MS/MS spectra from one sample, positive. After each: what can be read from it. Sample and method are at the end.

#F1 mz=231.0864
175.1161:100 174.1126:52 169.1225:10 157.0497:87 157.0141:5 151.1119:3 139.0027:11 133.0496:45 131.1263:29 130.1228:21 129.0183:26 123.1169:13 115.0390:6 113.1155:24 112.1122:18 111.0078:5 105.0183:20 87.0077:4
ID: The ion is C10H15O6+. Another ion of the same compound would help confirm this. Much of the strong signal is not assigned to this ion. tR 278 s.

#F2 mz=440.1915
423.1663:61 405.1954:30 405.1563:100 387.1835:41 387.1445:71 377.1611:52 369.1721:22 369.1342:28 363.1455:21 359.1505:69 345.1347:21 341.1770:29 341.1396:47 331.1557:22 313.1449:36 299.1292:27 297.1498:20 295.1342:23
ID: C21H30NO9+; most likely C21H26O9 as [M+NH4]+. No structure assigned. tR 314 s.
Peak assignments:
- 423.1663 C21H27O9+ (loss of NH3)
- 387.1445 C21H23O7+ (loss of 2 H2O + NH3)
- 377.1611 C20H25O7+ (loss of CH5NO2)
- 369.1342 C21H21O6+ (loss of H9NO3)
- 345.1347 C19H21O6+ (loss of C2H9NO3)
- 341.1396 C20H21O5+ (loss of CH9NO4)

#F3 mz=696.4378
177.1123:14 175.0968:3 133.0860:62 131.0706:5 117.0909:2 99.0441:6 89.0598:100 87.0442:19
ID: Likely HO-PEG15-OH, OCCOCCOCCOCCOCCOCCOCCOCCOCCOCCOCCOCCOCCOCCOCCO (C30H62O16, [M+NH4]+). tR 296 s.
Peak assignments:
- 177.1123 C8H17O4+ (piece *CCOCCOCCOCCO)
- 133.0860 C6H13O3+ (piece *CCOCCOCCO)
- 131.0706 C6H11O3+
- 99.0441 C5H7O2+
- 89.0598 C4H9O2+ (piece *CCOCCO)
- 87.0442 C4H7O2+
Structure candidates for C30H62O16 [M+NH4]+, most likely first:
- HO-PEG15-OH, OCCOCCOCCOCCOCCOCCOCCOCCOCCOCCOCCOCCOCCOCCOCCO, p=89%
- other, p=11%

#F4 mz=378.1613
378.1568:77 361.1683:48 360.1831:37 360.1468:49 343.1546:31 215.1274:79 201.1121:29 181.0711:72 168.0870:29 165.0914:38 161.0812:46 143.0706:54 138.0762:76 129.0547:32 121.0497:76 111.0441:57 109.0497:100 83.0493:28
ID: Tentative formulas, best first: C12H28NO12+ 0.53. Under C12H28NO12+: main product ions: 215.1274 C11H19O4+, 201.1121 C10H17O4+, 181.0711 C6H13O6+, 168.0870 C5H14NO5+, 165.0914 C10H13O2+, 161.0812 C7H13O4+, 143.0706 C7H11O3+, 138.0762 C4H12NO4+, 129.0547 C6H9O3+, 121.0497 C4H9O4+, 111.0441 C6H7O2+, 109.0497 C3H9O4+, 83.0493 C5H7O+. tR 304 s.

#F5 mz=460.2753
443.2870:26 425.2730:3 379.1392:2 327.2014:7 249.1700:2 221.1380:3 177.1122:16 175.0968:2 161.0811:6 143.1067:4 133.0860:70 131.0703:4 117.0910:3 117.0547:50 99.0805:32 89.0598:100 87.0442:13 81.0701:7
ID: [M+NH4]+ of C19H38O11; best candidate, uncertain: COC(=O)COCCOCCOCCOCCOCCOCCOCCOCCO. Class: Carboxylic acids and derivatives. tR 278 s.
Peak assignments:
- 327.2014 C14H31O8+
- 177.1122 C8H17O4+
- 161.0811 C7H13O4+
- 133.0860 C6H13O3+
- 131.0703 C6H11O3+
- 117.0547 C5H9O3+
- 99.0805 C6H11O+
- 89.0598 C4H9O2+
- 87.0442 C4H7O2+
- 81.0701 C6H9+
Structure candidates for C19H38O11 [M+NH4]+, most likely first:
- COC(=O)COCCOCCOCCOCCOCCOCCOCCOCCO, p=69%
- O=C(O)CCOCCOCCOCCOCCOCCOCCOCCOCCO, p=5%
- other, p=26%

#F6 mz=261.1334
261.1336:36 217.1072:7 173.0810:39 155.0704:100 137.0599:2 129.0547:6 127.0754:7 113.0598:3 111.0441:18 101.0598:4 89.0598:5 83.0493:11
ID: Reads as magnesium adduct ion (MgC12H19N3O2+). tR 301 s.

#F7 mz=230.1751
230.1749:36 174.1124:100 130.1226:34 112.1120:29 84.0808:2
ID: Likely Icaridin, CCC(C)OC(=O)N1CCCCC1CCO (C12H23NO3, [M+H]+). tR 274 s.
Peak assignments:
- 230.1749 C12H24NO3+ (precursor)
- 174.1124 C8H16NO3+ (piece *OC(=O)N1CCCCC1CCO)
- 130.1226 C7H16NO+ (piece *N1CCCCC1CCO)
- 112.1120 C7H14N+
Structure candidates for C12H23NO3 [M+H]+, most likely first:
- Icaridin, CCC(C)OC(=O)N1CCCCC1CCO, p=81%
- other, p=19%

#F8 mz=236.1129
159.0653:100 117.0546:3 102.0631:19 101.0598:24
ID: Likely triacetin, CC(=O)OCC(COC(C)=O)OC(C)=O (C9H14O6, [M+NH4]+). tR 308 s.
Peak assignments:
- 159.0653 C7H11O4+ (loss of C2H7NO2)
- 101.0598 C5H9O2+
Structure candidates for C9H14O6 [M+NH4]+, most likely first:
- triacetin, CC(=O)OCC(COC(C)=O)OC(C)=O, p=73%
- 1,1-diacetyloxypropan-2-yl acetate, CC(=O)OC(C)C(OC(C)=O)OC(C)=O, p=6%
- other, p=21%

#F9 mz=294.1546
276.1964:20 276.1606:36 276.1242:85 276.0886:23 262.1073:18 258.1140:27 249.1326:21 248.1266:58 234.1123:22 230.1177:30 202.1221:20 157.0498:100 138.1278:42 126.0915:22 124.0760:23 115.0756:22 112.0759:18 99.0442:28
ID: Best ion formula, uncertain: C12H24NO7+. This scan alone may not settle the call. tR 277 s.
Peak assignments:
- 157.0498 C7H9O4+
- 138.1278 C9H16N+
- 126.0915 C7H12NO+
- 124.0760 C7H10NO+
- 115.0756 C6H11O2+
- 112.0759 C6H10NO+
- 99.0442 C5H7O2+

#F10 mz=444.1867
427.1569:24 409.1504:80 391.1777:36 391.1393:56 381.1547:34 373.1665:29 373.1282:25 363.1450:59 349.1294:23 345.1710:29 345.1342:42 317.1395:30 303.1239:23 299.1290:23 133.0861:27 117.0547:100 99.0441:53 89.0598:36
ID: C20H30NO10+; most likely C20H26O10 as [M+NH4]+. No structure assigned. tR 314 s.
Peak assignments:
- 409.1504 C20H25O9+ (loss of H2O + NH3)
- 391.1393 C20H23O8+ (loss of 2 H2O + NH3)
- 381.1547 C19H25O8+ (loss of CH5NO2)
- 373.1282 C20H21O7+ (loss of H9NO3)
- 363.1450 C19H23O7+ (loss of CH7NO3)
- 349.1294 C18H21O7+ (loss of C2H9NO3)
- 345.1342 C19H21O6+ (loss of CH9NO4)
- 317.1395 C18H21O5+
- 303.1239 C17H19O5+
- 299.1290 C18H19O4+
- 133.0861 C6H13O3+
- 117.0547 C5H9O3+
- 99.0441 C5H7O2+
- 89.0598 C4H9O2+

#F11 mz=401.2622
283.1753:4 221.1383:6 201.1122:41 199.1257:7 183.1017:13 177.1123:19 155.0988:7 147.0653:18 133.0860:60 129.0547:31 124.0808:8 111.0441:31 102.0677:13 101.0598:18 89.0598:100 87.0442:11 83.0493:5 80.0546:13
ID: Fragments with one fitting formula: 147.0653 C6H11O4+, 133.0860 C6H13O3+, 129.0547 C6H9O3+, 111.0441 C6H7O2+, 101.0598 C5H9O2+, 89.0598 C4H9O2+, 87.0442 C4H7O2+, 83.0493 C5H7O+. Possible markers: 133.0860 (polyethylene glycol unit), 89.0598 (polyethylene glycol unit). tR 309 s.

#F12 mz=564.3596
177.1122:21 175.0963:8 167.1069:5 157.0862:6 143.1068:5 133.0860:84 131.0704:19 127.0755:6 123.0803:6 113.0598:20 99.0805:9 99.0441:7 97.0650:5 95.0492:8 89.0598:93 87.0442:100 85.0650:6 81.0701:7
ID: Likely dodecaethylene glycol, OCCOCCOCCOCCOCCOCCOCCOCCOCCOCCOCCOCCO (C24H50O13, [M+NH4]+). tR 311 s.
Peak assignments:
- 177.1122 C8H17O4+ (piece *CCOCCOCCOCCO)
- 175.0963 C8H15O4+
- 167.1069 C10H15O2+
- 157.0862 C8H13O3+
- 143.1068 C8H15O2+
- 133.0860 C6H13O3+ (piece *CCOCCOCCO)
- 131.0704 C6H11O3+
- 127.0755 C7H11O2+
- 123.0803 C8H11O+
- 113.0598 C6H9O2+
- 99.0805 C6H11O+
- 99.0441 C5H7O2+
- 97.0650 C6H9O+
- 95.0492 C6H7O+
- 89.0598 C4H9O2+ (piece *CCOCCO)
- 87.0442 C4H7O2+
- 85.0650 C5H9O+
- 81.0701 C6H9+
Structure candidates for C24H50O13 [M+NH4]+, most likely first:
- dodecaethylene glycol, OCCOCCOCCOCCOCCOCCOCCOCCOCCOCCOCCOCCO, p=83%
- other, p=17%

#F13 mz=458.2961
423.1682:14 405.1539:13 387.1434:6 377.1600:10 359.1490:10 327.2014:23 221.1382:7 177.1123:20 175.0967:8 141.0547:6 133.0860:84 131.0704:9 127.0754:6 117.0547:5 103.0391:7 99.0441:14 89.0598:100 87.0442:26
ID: C20H44NO10+; most likely C20H40O10 as [M+NH4]+. No structure assigned. tR 306 s.
Peak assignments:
- 327.2014 C14H31O8+
- 221.1382 C10H21O5+
- 177.1123 C8H17O4+
- 175.0967 C8H15O4+
- 141.0547 C7H9O3+
- 133.0860 C6H13O3+
- 131.0704 C6H11O3+
- 127.0754 C7H11O2+
- 117.0547 C5H9O3+
- 103.0391 C4H7O3+
- 99.0441 C5H7O2+
- 89.0598 C4H9O2+
- 87.0442 C4H7O2+
Structure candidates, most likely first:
- 1,4,7,10,13,16,19,22,25,28-decaoxacyclotriacontane, C1COCCOCCOCCOCCOCCOCCOCCOCCOCCO1 as [M+NH4]+, p=15%
- NCCOCCOCCOCCOCCOCCOCCOCCOCCOCCO as [M+H]+, p=11%
- C=COCCOCCOCCOCCOCCOCCOCCOCCOCCO as [M+NH4]+ (in silico), p=8%
- other, p=66%

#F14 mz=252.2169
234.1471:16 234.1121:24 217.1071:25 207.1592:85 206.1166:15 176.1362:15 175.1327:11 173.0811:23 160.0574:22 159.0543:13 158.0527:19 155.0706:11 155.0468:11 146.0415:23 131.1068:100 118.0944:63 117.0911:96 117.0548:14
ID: Best ion formula, uncertain: C12H30NO4+. tR 275 s.
Peak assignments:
- 207.1592 C10H23O4+ (loss of C2H7N)
- 175.1327 C9H19O3+ (loss of C3H11NO)
- 131.1068 C7H15O2+
- 117.0911 C6H13O2+
- 117.0548 C5H9O3+

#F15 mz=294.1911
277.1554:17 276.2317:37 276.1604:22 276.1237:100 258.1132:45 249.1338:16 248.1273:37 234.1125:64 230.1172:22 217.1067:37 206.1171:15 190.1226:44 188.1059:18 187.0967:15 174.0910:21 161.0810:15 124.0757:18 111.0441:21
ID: Best ion formula, uncertain: C13H28NO6+. This scan alone may not settle the call. tR 289 s.

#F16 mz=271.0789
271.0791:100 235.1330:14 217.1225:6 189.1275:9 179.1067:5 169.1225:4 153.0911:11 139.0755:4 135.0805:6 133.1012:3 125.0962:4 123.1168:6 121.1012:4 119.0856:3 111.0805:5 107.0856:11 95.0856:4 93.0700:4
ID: C10H16NaO7+; most likely C10H16O7 as [M+Na]+. No structure assigned. Another ion of the same compound would help confirm this. tR 273 s.
Peak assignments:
- 271.0791 C10H16NaO7+ (precursor)
- 153.0911 C9H13O2+
- 139.0755 C8H11O2+
- 135.0805 C9H11O+
- 125.0962 C8H13O+
- 119.0856 C9H11+
- 111.0805 C7H11O+
- 107.0856 C8H11+
- 95.0856 C7H11+
- 93.0700 C7H9+

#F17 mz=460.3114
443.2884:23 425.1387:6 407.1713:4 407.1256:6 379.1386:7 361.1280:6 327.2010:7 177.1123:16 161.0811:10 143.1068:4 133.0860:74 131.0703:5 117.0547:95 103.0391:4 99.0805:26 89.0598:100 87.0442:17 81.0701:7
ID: C20H46NO10+; most likely C20H42O10 as [M+NH4]+. No structure assigned. tR 277 s.
Peak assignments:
- 327.2010 C14H31O8+
- 177.1123 C8H17O4+
- 161.0811 C7H13O4+
- 133.0860 C6H13O3+
- 131.0703 C6H11O3+
- 117.0547 C5H9O3+
- 103.0391 C4H7O3+
- 99.0805 C6H11O+
- 89.0598 C4H9O2+
- 87.0442 C4H7O2+
- 81.0701 C6H9+

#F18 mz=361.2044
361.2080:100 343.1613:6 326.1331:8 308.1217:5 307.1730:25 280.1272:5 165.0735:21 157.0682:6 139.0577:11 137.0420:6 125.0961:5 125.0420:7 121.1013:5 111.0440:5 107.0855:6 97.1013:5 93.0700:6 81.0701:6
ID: Precursor loses 3 H2O to 307.1730. Fragments with one fitting formula: 125.0961 C8H13O+, 121.1013 C9H13+, 111.0440 C6H7O2+, 107.0855 C8H11+, 97.1013 C7H13+, 93.0700 C7H9+, 81.0701 C6H9+. Tentative formulas, best first: C18H33O5S+ 0.19. tR 269 s.

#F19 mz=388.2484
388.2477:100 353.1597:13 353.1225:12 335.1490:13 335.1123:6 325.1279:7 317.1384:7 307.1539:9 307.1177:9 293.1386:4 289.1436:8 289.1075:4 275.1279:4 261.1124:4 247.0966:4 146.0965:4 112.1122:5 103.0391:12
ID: Fragments with one fitting formula: 146.0965 C10H12N+, 112.1122 C7H14N+, 103.0391 C4H7O3+. tR 309 s.

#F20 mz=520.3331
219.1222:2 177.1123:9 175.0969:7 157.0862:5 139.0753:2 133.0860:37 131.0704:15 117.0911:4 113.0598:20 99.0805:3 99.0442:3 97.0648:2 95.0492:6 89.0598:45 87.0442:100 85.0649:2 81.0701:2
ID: Likely undecaethylene glycol, OCCOCCOCCOCCOCCOCCOCCOCCOCCOCCOCCO (C22H46O12, [M+NH4]+). Class: Organooxygen compounds. tR 300 s.
Peak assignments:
- 177.1123 C8H17O4+ (piece *CCOCCOCCOCCO)
- 175.0969 C8H15O4+
- 157.0862 C8H13O3+
- 133.0860 C6H13O3+ (piece *CCOCCOCCO)
- 131.0704 C6H11O3+
- 113.0598 C6H9O2+
- 95.0492 C6H7O+
- 89.0598 C4H9O2+ (piece *CCOCCO)
- 87.0442 C4H7O2+
Structure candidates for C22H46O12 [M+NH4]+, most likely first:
- undecaethylene glycol, OCCOCCOCCOCCOCCOCCOCCOCCOCCOCCOCCO, p=70%
- other, p=30%

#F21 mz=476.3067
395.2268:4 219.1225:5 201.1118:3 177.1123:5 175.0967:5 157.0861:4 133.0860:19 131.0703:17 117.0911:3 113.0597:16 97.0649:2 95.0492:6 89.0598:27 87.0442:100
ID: Likely decaethylene glycol, OCCOCCOCCOCCOCCOCCOCCOCCOCCOCCO (C20H42O11, [M+NH4]+). Class: Organooxygen compounds. tR 289 s.
Peak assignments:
- 219.1225 C10H19O5+
- 177.1123 C8H17O4+ (piece *CCOCCOCCOCCO)
- 175.0967 C8H15O4+
- 133.0860 C6H13O3+ (piece *CCOCCOCCO)
- 131.0703 C6H11O3+
- 113.0597 C6H9O2+
- 95.0492 C6H7O+
- 89.0598 C4H9O2+ (piece *CCOCCO)
- 87.0442 C4H7O2+
Structure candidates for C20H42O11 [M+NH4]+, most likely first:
- decaethylene glycol, OCCOCCOCCOCCOCCOCCOCCOCCOCCOCCO, p=73%
- COC(COCCOCCOCCOCCOCCOCCOCCOCCO)OC, p=3%
- other, p=24%

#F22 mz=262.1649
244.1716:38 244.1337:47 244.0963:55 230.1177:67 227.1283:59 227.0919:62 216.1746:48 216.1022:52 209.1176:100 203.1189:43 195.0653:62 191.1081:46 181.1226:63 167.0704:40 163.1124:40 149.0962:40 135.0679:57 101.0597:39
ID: The ion is C12H24NO5+. This scan alone may not settle the call. tR 281 s.
Peak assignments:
- 227.1283 C12H19O4+ (loss of H2O + NH3)
- 209.1176 C12H17O3+ (loss of 2 H2O + NH3)
- 181.1226 C11H17O2+ (loss of CH7NO3)
- 167.0704 C9H11O3+ (loss of C3H13NO2)
- 163.1124 C11H15O+ (loss of CH9NO4)
- 149.0962 C10H13O+
- 101.0597 C5H9O2+

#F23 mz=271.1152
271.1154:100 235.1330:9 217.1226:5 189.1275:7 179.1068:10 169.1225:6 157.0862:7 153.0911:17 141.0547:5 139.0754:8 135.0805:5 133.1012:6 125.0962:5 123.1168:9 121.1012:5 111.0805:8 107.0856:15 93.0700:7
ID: Best ion formula, uncertain: C11H20NaO6+. tR 294 s.
Peak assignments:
- 271.1154 C11H20NaO6+ (precursor)
- 179.1068 C11H15O2+ (loss of H5NaO4)
- 169.1225 C10H17O2+
- 157.0862 C8H13O3+
- 153.0911 C9H13O2+
- 141.0547 C7H9O3+
- 139.0754 C8H11O2+
- 135.0805 C9H11O+
- 133.1012 C10H13+
- 125.0962 C8H13O+
- 123.1168 C9H15+
- 121.1012 C9H13+
- 111.0805 C7H11O+
- 107.0856 C8H11+
- 93.0700 C7H9+

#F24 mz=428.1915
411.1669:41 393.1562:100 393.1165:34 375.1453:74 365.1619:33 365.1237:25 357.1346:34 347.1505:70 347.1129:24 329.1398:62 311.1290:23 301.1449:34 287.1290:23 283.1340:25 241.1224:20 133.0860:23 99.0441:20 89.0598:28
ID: C20H30NO9+; most likely C20H26O9 as [M+NH4]+. No structure assigned. tR 291 s.

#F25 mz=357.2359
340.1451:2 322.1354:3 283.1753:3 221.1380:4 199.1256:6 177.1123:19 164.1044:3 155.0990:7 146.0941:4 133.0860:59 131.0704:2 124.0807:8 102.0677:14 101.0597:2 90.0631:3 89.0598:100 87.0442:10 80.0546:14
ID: Fragments with one fitting formula: 133.0860 C6H13O3+, 89.0598 C4H9O2+, 87.0442 C4H7O2+. Possible markers: 133.0860 (polyethylene glycol unit), 89.0598 (polyethylene glycol unit). tR 295 s.

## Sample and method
Source given for the study: environmental samples
MS platform: Q Exactive
Study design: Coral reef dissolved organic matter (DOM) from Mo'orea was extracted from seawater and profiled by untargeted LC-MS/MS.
Setting: coral reef, Mo'orea
Material: seawater DOM (PPL extract)
Method: Q Exactive LC-MS/MS, PPL extract
Title: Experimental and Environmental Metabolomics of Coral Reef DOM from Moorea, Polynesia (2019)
